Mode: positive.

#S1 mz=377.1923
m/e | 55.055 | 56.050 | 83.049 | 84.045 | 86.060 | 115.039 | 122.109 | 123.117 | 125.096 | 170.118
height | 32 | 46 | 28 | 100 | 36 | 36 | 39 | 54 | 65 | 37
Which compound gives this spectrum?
Ion formula probably C19H30NaO6+. A better scan would help confirm this. (p = 0.74). tR 235 s.
Annotated peaks: 125.096 C8H13O+; 123.117 C9H15+; 115.039 C5H7O3+; 83.049 C5H7O+; 55.055 C4H7+

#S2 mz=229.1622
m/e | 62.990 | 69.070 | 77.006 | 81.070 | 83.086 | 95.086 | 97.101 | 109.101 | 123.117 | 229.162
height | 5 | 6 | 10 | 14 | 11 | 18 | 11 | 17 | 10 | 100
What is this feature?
C13H25OS+; most likely C13H24OS as [M+H]+. No structure assigned. (p = 0.81). tR 223 s.
Annotated peaks: 229.162 C13H25OS+ precursor; 123.117 C9H15+; 109.101 C8H13+; 97.101 C7H13+; 95.086 C7H11+; 83.086 C6H11+; 81.070 C6H9+; 77.006 C2H5OS+; 69.070 C5H9+; 62.990 CH3OS+

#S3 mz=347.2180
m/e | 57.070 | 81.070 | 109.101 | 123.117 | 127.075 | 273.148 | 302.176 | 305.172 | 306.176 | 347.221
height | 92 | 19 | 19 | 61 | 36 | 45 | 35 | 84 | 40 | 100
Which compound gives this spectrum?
C19H32NaO4+; most likely C19H32O4 as [M+Na]+. No structure assigned. A better scan would help confirm this. (p = 0.70). tR 235 s.
Annotated peaks: 347.221 C19H32NaO4+ precursor; 305.172 C16H26NaO4+ (loss of C3H6); 273.148 C15H22NaO3+ (loss of C4H10O); 127.075 C7H11O2+; 123.117 C9H15+; 109.101 C8H13+; 81.070 C6H9+; 57.070 C4H9+

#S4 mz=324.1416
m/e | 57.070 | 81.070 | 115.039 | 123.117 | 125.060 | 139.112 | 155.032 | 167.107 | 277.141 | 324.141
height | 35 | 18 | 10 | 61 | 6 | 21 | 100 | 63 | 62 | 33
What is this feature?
Ion formula probably C14H23NNaO6+. (p = 0.56). tR 236 s.
Annotated peaks: 324.141 C14H23NNaO6+ precursor; 167.107 C10H15O2+; 155.032 C5H8NaO4+; 139.112 C9H15O+; 125.060 C7H9O2+; 123.117 C9H15+; 115.039 C5H7O3+; 81.070 C6H9+; 57.070 C4H9+

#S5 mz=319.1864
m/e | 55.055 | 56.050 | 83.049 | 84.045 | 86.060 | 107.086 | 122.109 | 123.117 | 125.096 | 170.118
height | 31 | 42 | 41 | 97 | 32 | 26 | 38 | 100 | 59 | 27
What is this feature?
C14H27N2O6+; most likely C14H23NO6 as [M+NH4]+. No structure assigned. This ion alone may not settle the call. (p = 0.78). tR 234 s.
Annotated peaks: 170.118 C9H16NO2+; 125.096 C8H13O+; 123.117 C9H15+; 107.086 C8H11+; 86.060 C4H8NO+; 84.045 C4H6NO+; 83.049 C5H7O+; 56.050 C3H6N+; 55.055 C4H7+

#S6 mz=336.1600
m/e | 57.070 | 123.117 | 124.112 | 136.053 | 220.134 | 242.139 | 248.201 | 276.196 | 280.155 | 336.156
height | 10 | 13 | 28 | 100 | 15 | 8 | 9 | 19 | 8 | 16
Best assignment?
Fragments with one fitting formula: 124.112 C8H14N+, 123.117 C9H15+, 57.070 C4H9+. No confident formula. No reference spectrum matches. tR 226 s.

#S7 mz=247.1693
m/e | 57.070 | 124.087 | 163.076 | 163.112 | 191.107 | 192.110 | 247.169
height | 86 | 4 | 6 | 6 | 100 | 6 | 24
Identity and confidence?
Ion formula probably C16H23O2+. (p = 0.65). tR 224 s.
Annotated peaks: 247.169 C16H23O2+ precursor; 191.107 C12H15O2+ (loss of C4H8); 163.112 C11H15O+ (loss of C5H8O); 163.076 C10H11O2+ (loss of C6H12); 57.070 C4H9+

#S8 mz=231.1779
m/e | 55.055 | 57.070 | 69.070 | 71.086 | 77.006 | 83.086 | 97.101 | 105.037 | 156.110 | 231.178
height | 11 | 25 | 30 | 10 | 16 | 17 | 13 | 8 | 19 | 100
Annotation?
C13H27OS+; most likely C13H26OS as [M+H]+. No structure assigned. (p = 0.74). tR 235 s.
Annotated peaks: 231.178 C13H27OS+ precursor; 105.037 C4H9OS+; 97.101 C7H13+; 83.086 C6H11+; 77.006 C2H5OS+; 71.086 C5H11+; 69.070 C5H9+; 57.070 C4H9+; 55.055 C4H7+
Structure candidates for C13H26OS [M+H]+, most likely first: 1-sulfinyltridecane, CCCCCCCCCCCCC=S=O 0.10; something else 0.90

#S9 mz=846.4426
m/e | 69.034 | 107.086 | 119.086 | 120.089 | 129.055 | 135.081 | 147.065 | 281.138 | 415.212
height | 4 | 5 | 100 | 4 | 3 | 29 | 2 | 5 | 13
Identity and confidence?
Ion formula probably C48H64NO12+. This ion alone may not settle the call. (p = 0.71). tR 232 s.
Annotated peaks: 415.212 C24H31O6+; 281.138 C15H21O5+; 135.081 C9H11O+; 119.086 C9H11+; 107.086 C8H11+; 69.034 C4H5O+

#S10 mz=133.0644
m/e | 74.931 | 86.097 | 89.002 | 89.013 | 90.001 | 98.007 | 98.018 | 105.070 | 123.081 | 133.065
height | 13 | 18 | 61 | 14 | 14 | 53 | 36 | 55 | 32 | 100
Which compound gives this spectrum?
Losses from the precursor: CO to 105.070. Fragments with one fitting formula: 105.070 C8H9+, 86.097 C5H12N+. No confident formula. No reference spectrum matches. tR 229 s.

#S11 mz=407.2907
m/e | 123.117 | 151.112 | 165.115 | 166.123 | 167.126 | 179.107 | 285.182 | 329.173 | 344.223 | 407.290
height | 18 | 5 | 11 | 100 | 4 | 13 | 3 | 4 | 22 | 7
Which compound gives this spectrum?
Ion formula probably C23H39N2O4+. This ion alone may not settle the call. (p = 0.51). tR 226 s.
Annotated peaks: 407.290 C23H39N2O4+ precursor; 344.223 C21H30NO3+ (loss of C2H9NO); 179.107 C11H15O2+; 166.123 C10H16NO+; 165.115 C10H15NO+•; 151.112 C10H15O+; 123.117 C9H15+

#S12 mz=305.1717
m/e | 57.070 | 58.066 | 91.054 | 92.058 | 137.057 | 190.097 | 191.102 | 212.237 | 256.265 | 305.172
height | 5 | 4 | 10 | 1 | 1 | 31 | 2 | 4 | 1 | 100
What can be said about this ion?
Ion formula probably C16H26NaO4+. A better scan would help confirm this. (p = 0.70). tR 236 s.
Annotated peaks: 305.172 C16H26NaO4+ precursor; 91.054 C7H7+; 57.070 C4H9+

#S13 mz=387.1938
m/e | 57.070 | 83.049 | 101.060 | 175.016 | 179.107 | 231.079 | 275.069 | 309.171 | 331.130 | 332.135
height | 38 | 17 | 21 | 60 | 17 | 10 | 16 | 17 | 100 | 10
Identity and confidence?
Ion formula probably C21H27N2O5+. (p = 0.75). tR 228 s.
Annotated peaks: 331.130 C17H19N2O5+ (loss of C4H8); 309.171 C17H25O5+ (loss of C4H2N2); 179.107 C11H15O2+; 101.060 C5H9O2+; 83.049 C5H7O+; 57.070 C4H9+

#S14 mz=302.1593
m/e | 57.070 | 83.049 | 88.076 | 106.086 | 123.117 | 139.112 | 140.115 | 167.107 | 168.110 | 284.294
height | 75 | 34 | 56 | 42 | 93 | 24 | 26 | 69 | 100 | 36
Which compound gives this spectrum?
Ion formula probably C14H24NO6+. A better scan would help confirm this. (p = 0.74). tR 236 s.
Annotated peaks: 167.107 C10H15O2+; 139.112 C9H15O+; 123.117 C9H15+; 83.049 C5H7O+; 57.070 C4H9+

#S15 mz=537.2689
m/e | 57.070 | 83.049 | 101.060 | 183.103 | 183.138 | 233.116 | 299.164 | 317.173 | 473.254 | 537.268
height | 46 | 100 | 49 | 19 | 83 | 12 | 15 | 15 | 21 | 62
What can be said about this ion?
Ion formula probably C28H41O10+. (p = 0.57). tR 234 s.
Annotated peaks: 537.268 C28H41O10+ precursor; 473.254 C27H37O7+ (loss of CH2O2 + H2O); 299.164 C19H23O3+; 233.116 C14H17O3+; 183.138 C11H19O2+; 183.103 C10H15O3+; 101.060 C5H9O2+; 83.049 C5H7O+; 57.070 C4H9+

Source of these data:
Source given for the study: environmental samples
MS platform: Q Exactive
Preparation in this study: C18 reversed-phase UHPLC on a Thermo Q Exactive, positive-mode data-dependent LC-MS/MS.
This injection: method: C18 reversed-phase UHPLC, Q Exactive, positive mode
Data set: EMP 500 Metabolomics
Accession: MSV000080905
